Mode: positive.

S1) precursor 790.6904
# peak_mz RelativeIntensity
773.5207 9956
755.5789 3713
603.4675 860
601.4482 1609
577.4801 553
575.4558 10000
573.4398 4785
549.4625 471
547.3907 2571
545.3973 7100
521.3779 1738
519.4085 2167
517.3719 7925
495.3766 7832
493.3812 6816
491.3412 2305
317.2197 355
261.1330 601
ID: Tentative composition C49H92NO6+. Some main peaks are unassigned, so the spectrum may be mixed. Retention time: 26.2 min.

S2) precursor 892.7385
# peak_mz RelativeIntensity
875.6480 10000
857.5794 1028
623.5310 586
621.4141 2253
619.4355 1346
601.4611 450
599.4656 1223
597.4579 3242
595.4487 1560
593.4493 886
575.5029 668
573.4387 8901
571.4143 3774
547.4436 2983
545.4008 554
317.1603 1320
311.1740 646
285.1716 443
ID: Tentative composition C57H98NO6+. Some main peaks are unassigned, so the spectrum may be mixed. Retention time: 26.2 min.

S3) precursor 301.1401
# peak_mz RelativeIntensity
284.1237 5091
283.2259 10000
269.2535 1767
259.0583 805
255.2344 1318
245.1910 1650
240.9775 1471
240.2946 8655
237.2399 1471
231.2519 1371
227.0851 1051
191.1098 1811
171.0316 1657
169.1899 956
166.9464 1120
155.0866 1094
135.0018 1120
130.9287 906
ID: Tentative composition C16H22NaO4+. This scan alone may not settle the call. Retention time: 26.3 min.

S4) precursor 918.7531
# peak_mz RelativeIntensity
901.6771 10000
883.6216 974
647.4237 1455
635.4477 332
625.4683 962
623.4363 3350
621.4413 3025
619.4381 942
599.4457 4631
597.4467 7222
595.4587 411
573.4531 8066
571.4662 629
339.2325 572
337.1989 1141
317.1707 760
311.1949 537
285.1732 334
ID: Tentative composition C59H100NO6+. Retention time: 26.3 min.

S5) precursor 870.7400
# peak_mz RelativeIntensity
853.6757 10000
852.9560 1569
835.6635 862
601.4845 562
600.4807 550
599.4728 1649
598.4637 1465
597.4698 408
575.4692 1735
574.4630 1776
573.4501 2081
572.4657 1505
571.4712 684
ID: Tentative composition C55H98NO6+. The selected precursor is its M+2 isotope peak. Retention time: 26.3 min.

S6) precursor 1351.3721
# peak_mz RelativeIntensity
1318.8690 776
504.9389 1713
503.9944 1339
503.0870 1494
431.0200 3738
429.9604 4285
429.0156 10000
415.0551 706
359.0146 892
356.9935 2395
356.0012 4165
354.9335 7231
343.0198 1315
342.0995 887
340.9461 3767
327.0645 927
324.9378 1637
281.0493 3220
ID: Likely siloxane background ion. This scan alone may not settle the call. Retention time: 26.3 min.

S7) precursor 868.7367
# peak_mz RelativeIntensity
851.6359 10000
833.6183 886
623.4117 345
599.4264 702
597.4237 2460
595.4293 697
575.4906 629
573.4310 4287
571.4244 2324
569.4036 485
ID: Tentative composition C55H98NO6+. This scan alone may not settle the call. Some main peaks are unassigned, so the spectrum may be mixed. Retention time: 26.4 min.

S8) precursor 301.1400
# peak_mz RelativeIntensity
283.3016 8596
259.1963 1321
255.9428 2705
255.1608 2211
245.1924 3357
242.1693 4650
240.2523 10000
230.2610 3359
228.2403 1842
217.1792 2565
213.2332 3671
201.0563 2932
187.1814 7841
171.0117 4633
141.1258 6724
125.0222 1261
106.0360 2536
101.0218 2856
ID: Tentative composition C16H22NaO4+. This scan alone may not settle the call. Retention time: 26.4 min.

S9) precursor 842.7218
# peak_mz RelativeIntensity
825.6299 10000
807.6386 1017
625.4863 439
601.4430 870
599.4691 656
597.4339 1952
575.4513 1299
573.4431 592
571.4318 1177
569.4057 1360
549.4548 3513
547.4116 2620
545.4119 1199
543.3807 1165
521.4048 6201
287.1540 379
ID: Tentative composition C53H96NO6+. Some main peaks are unassigned, so the spectrum may be mixed. Retention time: 26.5 min.

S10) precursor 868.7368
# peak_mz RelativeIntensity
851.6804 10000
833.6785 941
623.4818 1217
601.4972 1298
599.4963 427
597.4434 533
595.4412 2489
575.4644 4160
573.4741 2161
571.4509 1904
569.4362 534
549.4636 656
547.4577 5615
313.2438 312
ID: Tentative composition C55H98NO6+. Some main peaks are unassigned, so the spectrum may be mixed. Retention time: 26.5 min.

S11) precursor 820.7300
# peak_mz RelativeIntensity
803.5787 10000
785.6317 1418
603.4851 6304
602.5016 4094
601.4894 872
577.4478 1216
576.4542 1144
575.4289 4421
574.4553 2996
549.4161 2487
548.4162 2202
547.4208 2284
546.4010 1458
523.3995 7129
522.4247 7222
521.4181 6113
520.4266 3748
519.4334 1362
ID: Tentative composition C51H96NO6+. The selected precursor is its M+2 isotope peak. Retention time: 26.6 min.

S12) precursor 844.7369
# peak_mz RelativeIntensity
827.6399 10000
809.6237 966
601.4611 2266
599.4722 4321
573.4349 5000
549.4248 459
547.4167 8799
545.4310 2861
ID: Tentative composition C53H98NO6+. Some main peaks are unassigned, so the spectrum may be mixed. Retention time: 26.6 min.

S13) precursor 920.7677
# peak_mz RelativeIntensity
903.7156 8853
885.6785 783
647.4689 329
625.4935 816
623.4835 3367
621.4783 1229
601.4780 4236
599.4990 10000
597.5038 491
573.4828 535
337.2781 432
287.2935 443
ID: Tentative composition C59H102NO6+. Retention time: 26.7 min.

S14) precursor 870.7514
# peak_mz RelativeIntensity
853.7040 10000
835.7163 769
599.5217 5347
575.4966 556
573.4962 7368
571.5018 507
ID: Tentative composition C55H100NO6+. Retention time: 26.7 min.
Peaks:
- 835.7163 C55H95O5+ (H2O + NH3 lost)
- 599.5217 C36H71O6+

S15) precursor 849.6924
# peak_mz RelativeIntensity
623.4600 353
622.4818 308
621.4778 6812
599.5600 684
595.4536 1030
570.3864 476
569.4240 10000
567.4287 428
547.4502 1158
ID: Ion formula C53H94NaO6+; adduct and structure open. This scan alone may not settle the call. Retention time: 26.7 min.

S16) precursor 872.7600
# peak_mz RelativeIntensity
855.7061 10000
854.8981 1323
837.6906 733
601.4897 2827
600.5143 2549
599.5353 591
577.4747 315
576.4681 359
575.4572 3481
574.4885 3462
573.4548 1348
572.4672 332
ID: Tentative composition C55H100NO6+. The selected precursor is its M+2 isotope peak. Retention time: 26.7 min.

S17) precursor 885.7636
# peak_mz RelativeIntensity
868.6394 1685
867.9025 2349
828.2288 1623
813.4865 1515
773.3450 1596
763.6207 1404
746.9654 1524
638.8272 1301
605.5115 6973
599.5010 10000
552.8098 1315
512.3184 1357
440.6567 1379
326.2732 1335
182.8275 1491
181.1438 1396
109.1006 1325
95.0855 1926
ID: Tentative composition C55H101N2O6+. Another ion of the same compound would help confirm this. Retention time: 26.7 min.

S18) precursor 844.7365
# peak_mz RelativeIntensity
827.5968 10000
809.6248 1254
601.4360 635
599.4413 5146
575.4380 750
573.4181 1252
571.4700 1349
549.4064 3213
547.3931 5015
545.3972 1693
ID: Ion formula C53H98NO6+; adduct and structure open. This scan alone may not settle the call. Some main peaks are unassigned, so the spectrum may be mixed. Retention time: 26.8 min.

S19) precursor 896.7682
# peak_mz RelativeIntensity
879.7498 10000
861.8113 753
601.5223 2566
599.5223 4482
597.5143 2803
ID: Tentative composition C57H102NO6+. Retention time: 26.8 min.

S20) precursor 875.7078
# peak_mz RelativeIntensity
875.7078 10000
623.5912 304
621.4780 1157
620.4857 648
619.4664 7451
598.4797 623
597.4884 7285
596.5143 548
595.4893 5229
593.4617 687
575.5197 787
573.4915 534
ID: Ion formula C55H96NaO6+; adduct and structure open. Likely class: Glycerolipids. This scan alone may not settle the call. Retention time: 26.9 min.
Peaks:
- 875.7078 precursor
- 597.4884 C39H65O4+
- 595.4893 C34H68NaO6+
- 575.5197 C41H67O+

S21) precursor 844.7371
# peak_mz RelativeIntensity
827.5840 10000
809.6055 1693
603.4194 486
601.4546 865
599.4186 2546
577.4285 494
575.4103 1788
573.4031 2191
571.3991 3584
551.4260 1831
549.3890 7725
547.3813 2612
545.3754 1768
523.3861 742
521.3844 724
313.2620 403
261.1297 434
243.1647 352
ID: Ion formula C53H98NO6+; adduct and structure open. This scan alone may not settle the call. Some main peaks are unassigned, so the spectrum may be mixed. Retention time: 26.9 min.

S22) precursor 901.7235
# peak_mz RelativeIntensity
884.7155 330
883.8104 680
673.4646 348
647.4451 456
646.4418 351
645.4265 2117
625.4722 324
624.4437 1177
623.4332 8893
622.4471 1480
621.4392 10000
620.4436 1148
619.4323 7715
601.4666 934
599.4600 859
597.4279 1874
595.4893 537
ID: Ion formula C57H98NaO6+; adduct and structure open. This scan alone may not settle the call. Retention time: 26.9 min.

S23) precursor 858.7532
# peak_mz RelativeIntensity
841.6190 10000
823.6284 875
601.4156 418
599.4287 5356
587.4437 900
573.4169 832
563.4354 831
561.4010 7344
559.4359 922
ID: Tentative composition C54H100NO6+. This scan alone may not settle the call. Some main peaks are unassigned, so the spectrum may be mixed. Retention time: 26.9 min.

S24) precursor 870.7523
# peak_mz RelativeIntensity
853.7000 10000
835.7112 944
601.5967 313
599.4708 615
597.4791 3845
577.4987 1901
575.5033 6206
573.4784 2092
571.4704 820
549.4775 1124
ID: Ion formula C55H100NO6+; adduct and structure open. Retention time: 26.9 min.

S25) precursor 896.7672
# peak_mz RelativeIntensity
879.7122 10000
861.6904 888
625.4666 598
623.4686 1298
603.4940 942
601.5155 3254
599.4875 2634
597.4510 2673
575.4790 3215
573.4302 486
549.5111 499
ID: Ion formula C57H102NO6+; adduct and structure open. Some main peaks are unassigned, so the spectrum may be mixed. Retention time: 27.0 min.

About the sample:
Sample origin: Homo sapiens
Mass spectrometer: LTQ Velos ETD
Material: blood plasma
Method: LC-MS/MS lipidomics, positive mode
Clinical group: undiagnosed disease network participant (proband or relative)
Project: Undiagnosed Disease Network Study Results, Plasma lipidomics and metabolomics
